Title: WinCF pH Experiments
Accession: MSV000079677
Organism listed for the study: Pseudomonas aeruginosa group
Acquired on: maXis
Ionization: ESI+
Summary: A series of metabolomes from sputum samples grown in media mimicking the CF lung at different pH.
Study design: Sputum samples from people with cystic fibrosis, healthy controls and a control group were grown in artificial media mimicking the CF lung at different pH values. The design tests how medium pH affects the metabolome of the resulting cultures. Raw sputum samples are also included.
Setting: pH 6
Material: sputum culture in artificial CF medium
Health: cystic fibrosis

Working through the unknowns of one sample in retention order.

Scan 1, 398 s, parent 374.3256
100.064 (101), 119.085 (118, C9H11+), 132.126 (102), 147.118 (97), 174.954 (104), 178.015 (101), 180.909 (108), 185.150 (101), 185.191 (157, C12H25O+ (C9H19NO3 lost)), 196.089 (102), 197.059 (135), 251.076 (101), 255.231 (999, C16H31O2+ (C5H13NO2 lost)), 256.235 (299)
Annotation: Tentative composition C21H44NO4+. A better scan would help confirm this.

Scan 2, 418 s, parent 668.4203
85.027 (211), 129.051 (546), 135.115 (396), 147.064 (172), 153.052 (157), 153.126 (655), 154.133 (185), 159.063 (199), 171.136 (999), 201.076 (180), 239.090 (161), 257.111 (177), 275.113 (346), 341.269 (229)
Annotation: Tentative composition C32H62NO13+. This ion alone may not settle the call. Some main peaks are unassigned, so the spectrum may be mixed.

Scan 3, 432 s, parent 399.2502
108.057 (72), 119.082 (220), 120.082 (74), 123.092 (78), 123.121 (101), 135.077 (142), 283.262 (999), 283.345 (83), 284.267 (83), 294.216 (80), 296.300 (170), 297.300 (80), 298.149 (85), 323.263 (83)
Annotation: Tentative composition C23H36NaO4+. This ion alone may not settle the call.

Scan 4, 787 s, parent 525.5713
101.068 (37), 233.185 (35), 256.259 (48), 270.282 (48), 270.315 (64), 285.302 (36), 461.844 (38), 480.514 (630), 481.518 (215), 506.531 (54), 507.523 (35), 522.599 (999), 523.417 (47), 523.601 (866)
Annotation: Reads as inorganic or metal-containing ion.
